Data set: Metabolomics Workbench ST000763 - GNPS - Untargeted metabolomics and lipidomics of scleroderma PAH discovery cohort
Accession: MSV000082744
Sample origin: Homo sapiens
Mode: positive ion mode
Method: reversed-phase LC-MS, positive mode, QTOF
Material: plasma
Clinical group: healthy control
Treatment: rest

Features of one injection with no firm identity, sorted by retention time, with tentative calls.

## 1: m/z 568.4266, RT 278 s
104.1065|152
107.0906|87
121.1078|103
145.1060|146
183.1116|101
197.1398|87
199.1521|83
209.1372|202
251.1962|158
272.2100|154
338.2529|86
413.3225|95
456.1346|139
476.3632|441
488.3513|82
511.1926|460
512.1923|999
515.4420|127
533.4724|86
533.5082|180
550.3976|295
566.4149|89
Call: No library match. No formula scored well. By mass alone: 104.1065 C5H14NO+. Possible markers: 104.1065 (choline).

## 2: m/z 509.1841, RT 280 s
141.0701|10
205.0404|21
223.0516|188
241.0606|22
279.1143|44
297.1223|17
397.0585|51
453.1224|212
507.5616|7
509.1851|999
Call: Reads as metal adduct ion. (p = 0.66)

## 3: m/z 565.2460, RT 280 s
215.1444|31 C15H19O+
223.0521|168 C11H12O3P+
241.0637|23
271.2057|56 C19H27O+
279.1147|119 C15H20O3P+
297.1253|24
335.1770|72
397.0602|48 C17H19O7P2+
453.1234|209 C21H27O7P2+
509.1854|748 C25H35O7P2+
565.2476|999 precursor
Call: Tentative composition C29H43O7P2+. (p = 0.58)

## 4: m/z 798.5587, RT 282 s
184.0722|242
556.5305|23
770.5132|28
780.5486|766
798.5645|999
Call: Tentative composition C44H81NO9P+. A better scan would help confirm this.

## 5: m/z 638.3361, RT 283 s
215.1437|53 C15H19O+
223.0517|71 C11H12O3P+
271.2058|108 C19H27O+
279.1144|100 C15H20O3P+
335.1769|159
397.0604|47 C17H19O7P2+
433.1545|35
453.1215|131 C21H27O7P2+
509.1834|304 C25H35O7P2+
565.2458|427 C29H43O7P2+
621.3082|999 C33H51O7P2+
622.3572|51
622.7513|61
622.9479|50
623.1312|53
623.3187|56
638.3347|97 precursor
Call: Tentative composition C33H54NO7P2+. (p = 0.59).
Ranked candidates for C33H50O7P2 [M+NH4]+: CC(C)(C)c1ccc(OP2OCC3(CO2)COP(=O)(Oc2ccc(C(C)(C)C)cc2C(C)(C)C)OC3)c(C(C)(C)C)c1 (0.39) | none of these (0.61)

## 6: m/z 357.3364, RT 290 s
57.0746|41
71.0856|57 C5H11+
81.0759|37
83.0886|161
88.1126|163
89.1153|51
95.0824|66
102.1256|96
176.9511|90
237.0159|83
256.1614|130
267.2691|173 C18H35O+
339.3255|999 C22H43O2+
340.3282|75
340.3483|75
Call: Tentative composition C22H45O3+. Another ion of the same compound would help confirm this. (p = 0.68)

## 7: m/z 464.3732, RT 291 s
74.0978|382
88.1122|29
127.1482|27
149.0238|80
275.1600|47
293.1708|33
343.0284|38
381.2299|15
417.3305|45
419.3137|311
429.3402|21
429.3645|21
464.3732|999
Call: Tentative composition C28H50NO4+. A better scan would help confirm this.

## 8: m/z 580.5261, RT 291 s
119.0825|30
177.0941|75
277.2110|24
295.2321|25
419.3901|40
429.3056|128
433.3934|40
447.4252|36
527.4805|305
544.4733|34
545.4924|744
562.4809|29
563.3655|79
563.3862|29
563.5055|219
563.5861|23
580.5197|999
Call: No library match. Formula candidates: C36H70NO4+ 0.25. Neutral losses: H2O + NH3 to 545.4924.

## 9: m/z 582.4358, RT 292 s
129.0544|98 C6H9O3+
147.0631|70
267.2656|56
413.3249|935 C24H45O5+
431.3375|583 C24H47O6+
547.4011|113 C33H55O6+
547.4199|36
547.4970|44
565.4111|999 C33H57O7+
565.4993|37
582.4390|451 precursor
Call: Tentative composition C33H60NO7+. (p = 0.64)

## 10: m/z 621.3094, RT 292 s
117.0106|9
223.0505|23 C4H17O6P2+
271.2043|15 C19H27O+
279.1146|24 C15H20O3P+
321.0287|11 C11H15O7P2+
335.1765|21
363.1718|6
377.0906|19 C15H23O7P2+
397.0594|9 C17H19O7P2+
433.1519|9 C19H31O7P2+
453.1219|42 C21H27O7P2+
479.1752|11 C24H33O6P2+
509.1852|156 C25H35O7P2+
535.2346|19 C28H41O6P2+
565.2474|202 C29H43O7P2+
591.2985|14 C32H49O6P2+
621.3085|999 precursor
Call: Likely formula C33H50O7P2 ([M+H]+, ion C33H51O7P2+). Likely class: Benzene and substituted derivatives. (p = 0.89).
Ranked candidates for C33H50O7P2 [M+H]+: CC(C)(C)c1ccc(OP2OCC3(CO2)COP(=O)(Oc2ccc(C(C)(C)C)cc2C(C)(C)C)OC3)c(C(C)(C)C)c1 (0.30) | CC(C)(C)c1ccc(OP2(=O)OCC3(CO2)COP(=O)(c2ccc(C(C)(C)C)cc2C(C)(C)C)OC3)c(C(C)(C)C)c1 (in silico) (0.04) | none of these (0.66)

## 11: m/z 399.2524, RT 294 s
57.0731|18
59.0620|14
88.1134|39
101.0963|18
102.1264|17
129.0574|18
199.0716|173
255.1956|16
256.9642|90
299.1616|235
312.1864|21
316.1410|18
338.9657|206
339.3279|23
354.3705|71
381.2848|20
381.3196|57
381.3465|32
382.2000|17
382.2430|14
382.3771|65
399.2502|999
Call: [M+H]+ of C18H39O7P; probably Tri(butoxyethyl)phosphate, CCCCOCCOP(=O)(OCCOCCCC)OCCOCCCC or a near isomer.

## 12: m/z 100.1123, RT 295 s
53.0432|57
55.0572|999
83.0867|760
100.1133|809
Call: The ion is C6H14N+.

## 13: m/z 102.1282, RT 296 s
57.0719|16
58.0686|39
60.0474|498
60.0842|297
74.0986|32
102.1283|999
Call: Tentative composition C6H16N+.

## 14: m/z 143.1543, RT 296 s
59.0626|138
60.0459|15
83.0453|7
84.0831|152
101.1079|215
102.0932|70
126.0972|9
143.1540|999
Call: Tentative composition C8H19N2+. Another ion of the same compound would help confirm this.

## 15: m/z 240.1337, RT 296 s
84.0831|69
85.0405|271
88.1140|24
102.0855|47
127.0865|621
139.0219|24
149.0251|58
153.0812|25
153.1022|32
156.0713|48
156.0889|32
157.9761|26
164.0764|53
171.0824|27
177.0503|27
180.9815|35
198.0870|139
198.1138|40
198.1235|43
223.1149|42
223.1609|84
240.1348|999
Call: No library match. Formula candidates: C11H18N3O3+ 0.21. Neutral losses: C3H6 to 198.0870. By mass alone: 85.0405 C3H5N2O+.

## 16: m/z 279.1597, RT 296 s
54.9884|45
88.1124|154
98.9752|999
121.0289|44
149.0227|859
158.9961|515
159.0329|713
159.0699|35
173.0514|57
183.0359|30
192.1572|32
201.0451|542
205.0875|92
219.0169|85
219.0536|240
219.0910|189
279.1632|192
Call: Likely calcium adduct ion: CaC10H27N2O4+. (p = 0.73)

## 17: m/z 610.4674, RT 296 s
165.0905|256 C10H13O2+
431.3872|999 C29H51O2+
550.3198|42
593.4406|142 C35H61O7+
610.4653|587 precursor
Call: Tentatively Cc1c(C)c2c(c(C)c1OC1OC(CO)C(O)C(O)C1O)CCC(C)(CCCC(C)CCCC(C)CCCC(C)C)O2 or a related isomer (C35H60O7, [M+NH4]+). Likely class: Prenol lipids. (p = 0.68).
Ranked candidates for C35H60O7 [M+NH4]+: Cc1c(C)c2c(c(C)c1OC1OC(CO)C(O)C(O)C1O)CCC(C)(CCCC(C)CCCC(C)CCCC(C)C)O2 (0.68) | Cc1c(C)c2c(c(C)c1OC1OC(C(O)CO)C(O)C1O)CCC(C)(CCCC(C)CCCC(C)CCCC(C)C)O2 (0.05) | none of these (0.27)

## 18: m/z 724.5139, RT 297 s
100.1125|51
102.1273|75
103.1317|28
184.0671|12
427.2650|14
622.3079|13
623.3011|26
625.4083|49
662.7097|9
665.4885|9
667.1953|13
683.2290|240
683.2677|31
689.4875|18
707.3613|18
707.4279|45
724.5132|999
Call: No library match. No formula scored well. By mass alone: 102.1273 C6H16N+, 100.1125 C6H14N+.

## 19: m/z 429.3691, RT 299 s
88.1134|118
102.1292|51
103.1344|45
137.0945|60
165.0916|852 C10H13O2+
179.1063|33
205.1265|47
341.0179|36
346.1798|32
347.3151|29
394.4224|31
411.3815|87
412.3910|48
429.3745|999 precursor
Call: Tentative composition C29H49O2+. A better scan would help confirm this. (p = 0.63)

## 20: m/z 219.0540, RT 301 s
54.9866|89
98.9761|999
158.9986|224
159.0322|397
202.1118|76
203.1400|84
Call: Reads as metal adduct ion. (p = 0.60)

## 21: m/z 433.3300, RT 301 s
57.0733|44
71.0875|137
85.1029|125
99.1191|19
100.1099|14
127.1491|59 C9H19+
141.1627|56
149.0228|402 C8H5O3+
167.0303|19
275.1650|98 C17H23O3+
289.1792|78 C18H25O3+
293.1758|56 C17H25O4+
307.1925|32 C18H27O4+
391.2318|17
416.2102|18
416.2330|18
433.3318|999 precursor
Call: Likely formula C27H44O4 ([M+H]+, ion C27H45O4+). A better scan would help confirm this. (p = 0.78).
Ranked candidates for C27H44O4 [M+H]+: CC(CCCOC(=O)c1ccccc1C(=O)OCCC(C)CC(C)(C)C)CC(C)(C)C (in silico) (0.07) | CCCOC(=O)CCC(C)C1CCC2C3CCC4CC(=O)CCC4(C)C3CC(O)C12C (0.04) | CC(C)CCCCCCCOC(=O)c1ccccc1C(=O)OCCCCCCC(C)C (0.03) | none of these (0.86)

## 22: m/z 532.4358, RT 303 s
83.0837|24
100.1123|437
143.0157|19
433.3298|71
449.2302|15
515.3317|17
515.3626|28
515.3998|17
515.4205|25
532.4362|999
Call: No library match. Formula candidates: C33H58NO4+ 0.64. Assuming C33H58NO4+: fragments: 433.3298 C27H45O4+, 100.1123 C6H14N+.
